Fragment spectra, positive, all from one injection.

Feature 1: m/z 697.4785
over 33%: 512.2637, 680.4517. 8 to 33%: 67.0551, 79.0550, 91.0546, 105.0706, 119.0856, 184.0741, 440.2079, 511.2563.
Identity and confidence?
Small ions: 119.0856 C9H11+, 105.0706 C8H9+, 91.0546 C7H7+, 79.0550 C6H7+, 67.0551 C5H7+. Formula candidates: C34H70N2O10P+ (score 0.37, explains 86%); C39H66N2NaO7+ (score 0.11, explains 86%). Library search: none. Retention 16.2 min.

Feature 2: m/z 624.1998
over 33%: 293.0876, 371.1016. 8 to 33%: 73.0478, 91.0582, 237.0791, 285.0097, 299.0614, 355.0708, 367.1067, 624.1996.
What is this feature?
Reads as siloxane background ion. This scan alone may not settle the call. Confidence 0.93. Retention 16.1 min.

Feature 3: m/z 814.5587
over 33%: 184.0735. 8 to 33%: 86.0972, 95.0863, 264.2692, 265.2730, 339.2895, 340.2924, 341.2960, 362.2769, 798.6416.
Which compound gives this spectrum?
Likely formula C44H80NO10P ([M+H]+, ion C44H81NO10P+). Confidence 0.78. Retention 16.2 min.
Possible structures (probability): p-isopgf2-pc, CCCCCCCCCCCCCCCC(=O)OCC(COP(=O)([O-])OCC[N+](C)(C)C)OC(=O)CCCC=CCC1C(O)CC(O)C1C=CC(O)CCCCC as [M+H-H2O]+ 0.06; CCCCCCCCC=CCCCCCCC=COC(COC(=O)CC=CCC1C(O)CC(O)C1C=CC(O)CCCCC)COP(=O)([O-])OCC[N+](C)(C)C as [M+H]+ 0.04; CCCCCCCCCCCCCCC=COC(COC(=O)CCCC=CCC1C(O)CC(=O)C1C=CC(O)CCCCC)COP(=O)([O-])OCC[N+](C)(C)C as [M+H]+ 0.03; something else 0.87

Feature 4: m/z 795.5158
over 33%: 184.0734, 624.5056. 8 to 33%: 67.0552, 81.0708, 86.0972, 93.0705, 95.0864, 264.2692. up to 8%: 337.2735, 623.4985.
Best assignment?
Small ions: 95.0864 C7H11+, 93.0705 C7H9+, 86.0972 C5H12N+, 81.0708 C6H9+. Formula: undetermined. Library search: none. Retention 16.1 min.

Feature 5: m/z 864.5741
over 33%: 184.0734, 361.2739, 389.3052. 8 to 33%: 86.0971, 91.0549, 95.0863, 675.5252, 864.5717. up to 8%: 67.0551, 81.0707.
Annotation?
Likely formula C48H82NO10P ([M+H]+, ion C48H83NO10P+). Confidence 0.90. Retention 16.1 min.

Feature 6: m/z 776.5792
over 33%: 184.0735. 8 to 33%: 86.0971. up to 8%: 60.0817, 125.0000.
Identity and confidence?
Likely formula C42H82NO9P ([M+H]+, ion C42H83NO9P+). Class: Glycerophospholipids. Confidence 0.85. Retention 16.2 min.

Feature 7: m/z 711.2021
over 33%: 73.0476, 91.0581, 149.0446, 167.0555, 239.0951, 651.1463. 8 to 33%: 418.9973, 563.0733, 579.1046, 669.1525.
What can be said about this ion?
Formula: undetermined. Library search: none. Retention 16.1 min.

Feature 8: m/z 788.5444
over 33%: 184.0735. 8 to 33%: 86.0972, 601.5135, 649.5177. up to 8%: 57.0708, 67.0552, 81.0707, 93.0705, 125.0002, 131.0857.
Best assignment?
Likely the lipid PS 36:2 (C42H78NO10P, [M+H]+). Confidence 0.81. Retention 16.2 min.

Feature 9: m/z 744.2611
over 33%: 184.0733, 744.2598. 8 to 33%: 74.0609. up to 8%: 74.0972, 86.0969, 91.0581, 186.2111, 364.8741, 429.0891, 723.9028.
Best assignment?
Small ions: 86.0969 C5H12N+, 74.0972 C4H12N+, 74.0609 C3H8NO+. Formula: undetermined. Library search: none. Retention 16.1 min.

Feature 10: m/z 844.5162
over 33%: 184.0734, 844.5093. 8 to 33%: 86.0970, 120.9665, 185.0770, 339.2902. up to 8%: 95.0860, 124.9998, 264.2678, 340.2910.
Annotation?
Small ions: 95.0860 C7H11+, 86.0970 C5H12N+. Formula: undetermined. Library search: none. Retention 16.1 min.

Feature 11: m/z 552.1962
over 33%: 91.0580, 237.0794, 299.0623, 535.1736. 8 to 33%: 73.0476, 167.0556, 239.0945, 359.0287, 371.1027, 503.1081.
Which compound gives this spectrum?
Reads as siloxane background ion. Confidence 0.95. Retention 16.1 min.

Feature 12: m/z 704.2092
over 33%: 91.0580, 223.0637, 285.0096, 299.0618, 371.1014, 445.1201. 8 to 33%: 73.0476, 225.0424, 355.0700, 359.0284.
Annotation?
Reads as siloxane background ion. Confidence 0.95. Retention 16.2 min.

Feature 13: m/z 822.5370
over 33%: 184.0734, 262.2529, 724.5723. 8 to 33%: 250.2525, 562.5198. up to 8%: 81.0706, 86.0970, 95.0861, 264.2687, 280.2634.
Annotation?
Small ions: 95.0861 C7H11+, 86.0970 C5H12N+, 81.0706 C6H9+. Formula: undetermined. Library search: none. Retention 16.2 min.

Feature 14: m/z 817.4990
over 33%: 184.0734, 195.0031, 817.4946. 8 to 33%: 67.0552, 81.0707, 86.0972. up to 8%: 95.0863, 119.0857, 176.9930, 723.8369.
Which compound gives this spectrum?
Small ions: 119.0857 C9H11+, 95.0863 C7H11+, 86.0972 C5H12N+, 81.0707 C6H9+, 67.0552 C5H7+. Formula: undetermined. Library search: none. Retention 16.1 min.

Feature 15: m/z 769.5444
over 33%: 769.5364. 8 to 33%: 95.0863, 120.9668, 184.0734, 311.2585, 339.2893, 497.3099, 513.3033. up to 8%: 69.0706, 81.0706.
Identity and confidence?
Small ions: 95.0863 C7H11+, 81.0706 C6H9+, 69.0706 C5H9+. Formula: undetermined. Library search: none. Retention 16.1 min.

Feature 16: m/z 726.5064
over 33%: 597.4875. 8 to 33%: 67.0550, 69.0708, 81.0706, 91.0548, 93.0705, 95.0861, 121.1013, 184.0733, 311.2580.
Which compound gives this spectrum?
Best ion formula, uncertain: C40H73NO8P+. Retention 16.2 min.

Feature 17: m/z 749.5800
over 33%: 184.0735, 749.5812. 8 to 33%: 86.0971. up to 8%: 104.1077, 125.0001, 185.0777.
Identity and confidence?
Small ions: 86.0971 C5H12N+. Formula candidates: C40H82N2O8P+ (score 0.72, explains 96%). The first would be C40H81N2O8P as [M+H]+. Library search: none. Retention 16.1 min.

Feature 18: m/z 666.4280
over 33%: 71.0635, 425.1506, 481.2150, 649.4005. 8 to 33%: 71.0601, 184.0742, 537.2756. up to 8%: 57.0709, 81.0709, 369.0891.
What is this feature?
Small ions: 81.0709 C6H9+, 71.0601 C3H7N2+. Formula: undetermined. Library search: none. Retention 16.1 min.

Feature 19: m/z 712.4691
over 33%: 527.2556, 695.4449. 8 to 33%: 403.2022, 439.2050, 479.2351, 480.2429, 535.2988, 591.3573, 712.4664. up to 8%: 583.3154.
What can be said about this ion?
Mass differences fit NH3 to 695.4449. Formula: undetermined. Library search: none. Retention 16.2 min.

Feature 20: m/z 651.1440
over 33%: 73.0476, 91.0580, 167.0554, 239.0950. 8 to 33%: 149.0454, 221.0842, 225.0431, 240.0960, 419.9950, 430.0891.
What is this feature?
Reads as siloxane background ion. Confidence 0.95. Retention 16.1 min.

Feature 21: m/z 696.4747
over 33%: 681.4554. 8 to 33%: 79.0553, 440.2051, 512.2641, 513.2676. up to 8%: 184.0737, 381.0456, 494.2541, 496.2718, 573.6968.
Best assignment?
Best ion formula, uncertain: C37H72KNO6P+. Another ion of the same compound would help confirm this. Retention 16.2 min.

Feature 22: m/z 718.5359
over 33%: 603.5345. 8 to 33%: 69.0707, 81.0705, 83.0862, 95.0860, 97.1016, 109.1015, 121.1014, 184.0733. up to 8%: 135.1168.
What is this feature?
Composition C39H77NO8P+; not identified further. Retention 16.2 min.

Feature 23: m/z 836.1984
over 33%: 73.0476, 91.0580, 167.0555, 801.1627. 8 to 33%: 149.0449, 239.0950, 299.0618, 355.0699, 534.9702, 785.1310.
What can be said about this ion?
Reads as siloxane background ion. Confidence 0.95. Retention 16.2 min.

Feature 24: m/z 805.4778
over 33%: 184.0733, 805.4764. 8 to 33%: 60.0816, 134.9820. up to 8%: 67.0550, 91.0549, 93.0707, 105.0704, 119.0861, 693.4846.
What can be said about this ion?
Small ions: 119.0861 C9H11+, 105.0704 C8H9+, 93.0707 C7H9+, 91.0549 C7H7+, 67.0550 C5H7+, 60.0816 C3H10N+. Formula: undetermined. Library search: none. Retention 16.0 min.

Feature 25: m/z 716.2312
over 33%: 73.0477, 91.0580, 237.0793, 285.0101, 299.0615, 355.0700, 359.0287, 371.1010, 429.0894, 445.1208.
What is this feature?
Reads as siloxane background ion. Confidence 0.95. Retention 16.1 min.

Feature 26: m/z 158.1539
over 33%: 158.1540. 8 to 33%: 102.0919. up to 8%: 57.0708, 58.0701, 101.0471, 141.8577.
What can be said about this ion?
Mass differences fit C4H8 to 102.0919. Likely formula C9H19NO ([M+H]+, ion C9H20NO+). Confidence 0.84. Retention 16.1 min.

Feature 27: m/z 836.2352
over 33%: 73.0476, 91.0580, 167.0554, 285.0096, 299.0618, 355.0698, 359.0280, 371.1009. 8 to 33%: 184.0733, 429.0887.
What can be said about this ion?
Reads as siloxane background ion. Confidence 0.95. Retention 16.2 min.

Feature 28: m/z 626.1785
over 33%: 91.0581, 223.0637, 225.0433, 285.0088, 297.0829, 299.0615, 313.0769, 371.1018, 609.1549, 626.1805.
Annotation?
Mass differences fit NH3 to 609.1549. Formula: undetermined. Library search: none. Retention 16.1 min.

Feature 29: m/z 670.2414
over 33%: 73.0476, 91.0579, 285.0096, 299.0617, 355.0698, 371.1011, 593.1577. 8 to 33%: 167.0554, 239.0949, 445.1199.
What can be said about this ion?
Reads as siloxane background ion. Confidence 0.95. Retention 16.1 min.

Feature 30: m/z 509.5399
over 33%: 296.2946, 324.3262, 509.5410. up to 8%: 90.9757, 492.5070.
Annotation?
Best ion formula, uncertain: C33H69N2O+. Retention 16.2 min.

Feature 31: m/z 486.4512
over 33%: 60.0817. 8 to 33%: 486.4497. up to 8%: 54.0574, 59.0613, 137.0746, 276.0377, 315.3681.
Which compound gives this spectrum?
Best ion formula, uncertain: C29H60NO4+. Confidence 0.62. Retention 16.2 min.

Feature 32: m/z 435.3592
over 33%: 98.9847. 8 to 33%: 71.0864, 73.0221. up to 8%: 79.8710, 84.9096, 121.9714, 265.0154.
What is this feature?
Tentatively Tris(2-ethylhexyl)phosphate, CCCCC(CC)COP(=O)(OCC(CC)CCCC)OCC(CC)CCCC (C24H51O4P, [M+H]+). Confidence 0.62. Retention 16.2 min.
Possible structures for C24H51O4P [M+H]+ (probability): Tris(2-ethylhexyl)phosphate, CCCCC(CC)COP(=O)(OCC(CC)CCCC)OCC(CC)CCCC 0.62; trioctyl phosphate, CCCCCCCCOP(=O)(OCCCCCCCC)OCCCCCCCC 0.05; something else 0.33

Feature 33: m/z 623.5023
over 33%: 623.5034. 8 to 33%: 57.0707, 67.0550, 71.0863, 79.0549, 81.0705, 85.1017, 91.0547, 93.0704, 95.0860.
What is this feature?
Best ion formula, uncertain: C41H67O4+. Retention 16.2 min.

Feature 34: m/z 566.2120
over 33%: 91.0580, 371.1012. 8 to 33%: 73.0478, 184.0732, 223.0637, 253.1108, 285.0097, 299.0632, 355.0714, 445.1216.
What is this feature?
Reads as siloxane background ion. This scan alone may not settle the call. Confidence 0.93. Retention 16.1 min.

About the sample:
Organism: Mus musculus
Acquired on: Q Exactive
Study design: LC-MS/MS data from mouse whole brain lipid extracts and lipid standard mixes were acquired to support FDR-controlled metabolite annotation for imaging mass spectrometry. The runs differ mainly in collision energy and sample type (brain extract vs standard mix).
Method: reverse phase LC, Q Exactive, positive mode
Extract: chloroform lipid extract, 3x diluted
Genotype: wild type
Material: whole brain
Study: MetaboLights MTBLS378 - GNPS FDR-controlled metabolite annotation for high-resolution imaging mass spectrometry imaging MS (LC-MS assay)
